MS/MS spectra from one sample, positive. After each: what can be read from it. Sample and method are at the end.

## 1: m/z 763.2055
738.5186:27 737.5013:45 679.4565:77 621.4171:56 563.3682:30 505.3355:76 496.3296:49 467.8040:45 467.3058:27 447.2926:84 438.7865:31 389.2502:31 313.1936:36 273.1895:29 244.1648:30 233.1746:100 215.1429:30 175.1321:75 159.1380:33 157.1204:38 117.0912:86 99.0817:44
Fragments with one fitting formula: 159.1380 C9H19O2+, 117.0912 C6H13O2+. Formula: undetermined. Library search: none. tR 765 s.

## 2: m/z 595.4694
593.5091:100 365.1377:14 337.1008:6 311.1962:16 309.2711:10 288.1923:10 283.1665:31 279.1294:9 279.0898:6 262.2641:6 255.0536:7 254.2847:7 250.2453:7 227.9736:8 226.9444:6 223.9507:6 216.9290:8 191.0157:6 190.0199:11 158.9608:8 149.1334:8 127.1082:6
Ion formula probably C39H63O4+. This scan alone may not settle the call. Some main peaks are unassigned, so the spectrum may be mixed. tR 772 s.

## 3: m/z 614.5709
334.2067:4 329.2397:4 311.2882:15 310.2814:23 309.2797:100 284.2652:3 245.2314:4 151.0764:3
Ion formula probably C37H76NO5+. This scan alone may not settle the call. tR 761 s.

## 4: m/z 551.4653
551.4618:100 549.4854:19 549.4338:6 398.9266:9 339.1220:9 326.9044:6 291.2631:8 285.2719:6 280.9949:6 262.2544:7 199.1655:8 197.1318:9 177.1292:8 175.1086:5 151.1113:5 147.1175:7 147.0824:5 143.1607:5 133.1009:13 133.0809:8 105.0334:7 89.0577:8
Ion formula probably C32H64NaO5+. This ion alone may not settle the call. tR 746 s.

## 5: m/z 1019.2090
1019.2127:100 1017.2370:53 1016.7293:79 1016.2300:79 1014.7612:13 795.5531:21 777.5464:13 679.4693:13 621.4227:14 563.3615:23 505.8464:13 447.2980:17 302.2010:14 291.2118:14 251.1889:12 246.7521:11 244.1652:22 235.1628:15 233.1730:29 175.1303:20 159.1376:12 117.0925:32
Fragments with one fitting formula: 159.1376 C9H19O2+. Formula: undetermined. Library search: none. tR 752 s.

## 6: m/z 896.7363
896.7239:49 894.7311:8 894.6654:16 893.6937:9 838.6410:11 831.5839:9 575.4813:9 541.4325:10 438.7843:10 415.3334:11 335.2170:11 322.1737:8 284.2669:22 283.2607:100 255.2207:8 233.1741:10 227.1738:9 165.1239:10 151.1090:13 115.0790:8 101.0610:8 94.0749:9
Ion formula probably C56H98NO7+. This ion alone may not settle the call. tR 778 s.

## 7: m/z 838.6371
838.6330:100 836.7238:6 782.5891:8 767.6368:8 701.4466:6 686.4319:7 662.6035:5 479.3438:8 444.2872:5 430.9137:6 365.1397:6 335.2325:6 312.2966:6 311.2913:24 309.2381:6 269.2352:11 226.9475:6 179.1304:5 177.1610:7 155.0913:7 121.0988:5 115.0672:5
Ion formula probably C46H89NNaO10+. This ion alone may not settle the call. tR 760 s.

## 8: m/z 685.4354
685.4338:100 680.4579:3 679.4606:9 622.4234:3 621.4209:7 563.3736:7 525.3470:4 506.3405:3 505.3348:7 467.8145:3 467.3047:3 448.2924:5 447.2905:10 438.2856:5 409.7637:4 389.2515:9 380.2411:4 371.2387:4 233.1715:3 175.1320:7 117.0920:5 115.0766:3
Ion formula probably C42H63NaO4P+. This ion alone may not settle the call. tR 755 s.

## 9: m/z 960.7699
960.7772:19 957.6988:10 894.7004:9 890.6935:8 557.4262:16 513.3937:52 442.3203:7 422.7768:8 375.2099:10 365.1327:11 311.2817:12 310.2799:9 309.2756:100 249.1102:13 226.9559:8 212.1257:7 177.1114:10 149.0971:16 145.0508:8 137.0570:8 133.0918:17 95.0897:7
Formula: undetermined. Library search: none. tR 751 s.

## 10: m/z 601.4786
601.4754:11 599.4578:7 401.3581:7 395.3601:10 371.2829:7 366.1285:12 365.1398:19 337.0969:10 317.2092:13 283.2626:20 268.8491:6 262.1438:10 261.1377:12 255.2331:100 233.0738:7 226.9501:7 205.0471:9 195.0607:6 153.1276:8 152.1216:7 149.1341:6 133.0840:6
Ion formula probably C38H65O5+. This scan alone may not settle the call. tR 769 s.

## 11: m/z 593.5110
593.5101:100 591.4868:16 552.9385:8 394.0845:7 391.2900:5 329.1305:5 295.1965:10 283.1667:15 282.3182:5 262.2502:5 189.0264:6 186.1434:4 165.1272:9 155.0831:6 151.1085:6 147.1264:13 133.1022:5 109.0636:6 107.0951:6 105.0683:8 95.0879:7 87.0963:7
Ion formula probably C35H70NaO5+. This ion alone may not settle the call. tR 774 s.

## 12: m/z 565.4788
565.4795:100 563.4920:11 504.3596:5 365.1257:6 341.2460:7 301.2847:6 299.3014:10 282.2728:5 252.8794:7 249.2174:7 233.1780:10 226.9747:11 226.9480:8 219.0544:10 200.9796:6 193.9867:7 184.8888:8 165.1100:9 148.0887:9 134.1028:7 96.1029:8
Ion formula probably C33H66NaO5+. This ion alone may not settle the call. tR 768 s.

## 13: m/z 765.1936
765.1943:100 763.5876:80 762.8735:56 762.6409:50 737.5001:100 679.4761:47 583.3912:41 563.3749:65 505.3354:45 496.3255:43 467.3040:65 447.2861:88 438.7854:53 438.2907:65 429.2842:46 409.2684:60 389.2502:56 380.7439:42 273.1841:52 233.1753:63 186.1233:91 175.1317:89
Formula: undetermined. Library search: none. tR 747 s.

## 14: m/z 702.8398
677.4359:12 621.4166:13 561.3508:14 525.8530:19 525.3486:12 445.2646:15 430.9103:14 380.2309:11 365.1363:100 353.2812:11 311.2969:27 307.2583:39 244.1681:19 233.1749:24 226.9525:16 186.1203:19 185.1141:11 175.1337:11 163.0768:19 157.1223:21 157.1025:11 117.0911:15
Fragments with one fitting formula: 157.1223 C9H17O2+, 117.0911 C6H13O2+. Formula: undetermined. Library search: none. tR 779 s.

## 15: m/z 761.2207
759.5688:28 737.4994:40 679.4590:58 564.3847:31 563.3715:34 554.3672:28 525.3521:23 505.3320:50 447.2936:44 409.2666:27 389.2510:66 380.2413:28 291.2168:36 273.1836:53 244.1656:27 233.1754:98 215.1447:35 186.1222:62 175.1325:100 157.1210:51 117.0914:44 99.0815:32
Fragments with one fitting formula: 117.0914 C6H13O2+. Formula: undetermined. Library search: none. tR 761 s.

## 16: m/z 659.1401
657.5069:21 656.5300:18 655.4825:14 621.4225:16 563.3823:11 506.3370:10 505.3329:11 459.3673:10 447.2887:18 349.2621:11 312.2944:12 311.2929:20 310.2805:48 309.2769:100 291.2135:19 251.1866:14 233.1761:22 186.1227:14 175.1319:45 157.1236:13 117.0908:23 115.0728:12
Fragments with one fitting formula: 117.0908 C6H13O2+. Formula: undetermined. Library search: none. tR 737 s.

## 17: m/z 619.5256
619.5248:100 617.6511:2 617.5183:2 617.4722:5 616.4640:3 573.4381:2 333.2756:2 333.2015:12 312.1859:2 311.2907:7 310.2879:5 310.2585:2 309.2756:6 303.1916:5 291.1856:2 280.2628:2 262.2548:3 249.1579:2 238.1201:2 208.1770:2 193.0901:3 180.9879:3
Ion formula probably C39H71O5+. This scan alone may not settle the call. tR 738 s.

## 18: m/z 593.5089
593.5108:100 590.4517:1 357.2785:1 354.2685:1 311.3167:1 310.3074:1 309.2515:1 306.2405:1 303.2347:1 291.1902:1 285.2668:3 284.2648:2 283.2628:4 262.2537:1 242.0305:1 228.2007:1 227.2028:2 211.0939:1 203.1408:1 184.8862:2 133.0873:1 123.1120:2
Ion formula probably C35H70NaO5+. This ion alone may not settle the call. tR 738 s.

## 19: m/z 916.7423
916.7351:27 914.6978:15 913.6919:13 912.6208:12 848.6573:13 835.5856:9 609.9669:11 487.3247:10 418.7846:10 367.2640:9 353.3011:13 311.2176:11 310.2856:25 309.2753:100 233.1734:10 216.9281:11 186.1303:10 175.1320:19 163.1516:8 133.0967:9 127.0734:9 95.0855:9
Fragments with one fitting formula: 133.0967 C5H13N2O2+, 95.0855 C7H11+. Formula: undetermined. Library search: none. tR 763 s.

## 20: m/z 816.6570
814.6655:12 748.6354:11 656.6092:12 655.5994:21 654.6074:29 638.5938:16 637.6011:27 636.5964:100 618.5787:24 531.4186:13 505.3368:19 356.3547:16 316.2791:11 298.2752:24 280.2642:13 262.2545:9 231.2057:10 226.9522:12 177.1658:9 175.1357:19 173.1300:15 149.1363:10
Ion formula probably C46H90NO10+. This scan alone may not settle the call. tR 761 s.

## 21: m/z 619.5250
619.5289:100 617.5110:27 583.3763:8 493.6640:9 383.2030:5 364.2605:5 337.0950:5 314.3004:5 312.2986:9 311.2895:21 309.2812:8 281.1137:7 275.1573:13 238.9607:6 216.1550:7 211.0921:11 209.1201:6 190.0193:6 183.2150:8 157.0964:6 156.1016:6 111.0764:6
Ion formula probably C39H71O5+. This scan alone may not settle the call. tR 772 s.

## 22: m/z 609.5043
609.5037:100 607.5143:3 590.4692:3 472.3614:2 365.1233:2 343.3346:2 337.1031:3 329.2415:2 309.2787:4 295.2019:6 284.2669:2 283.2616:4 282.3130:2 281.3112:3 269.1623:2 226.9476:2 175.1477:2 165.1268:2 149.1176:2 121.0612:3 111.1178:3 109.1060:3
Ion formula probably C37H69O6+. This scan alone may not settle the call. tR 765 s.

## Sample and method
Organism: Homo sapiens
Instrument: maXis
Study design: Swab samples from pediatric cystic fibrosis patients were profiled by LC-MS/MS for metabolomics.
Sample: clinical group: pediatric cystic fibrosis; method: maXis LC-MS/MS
Title: Pediatric CF samples
MassIVE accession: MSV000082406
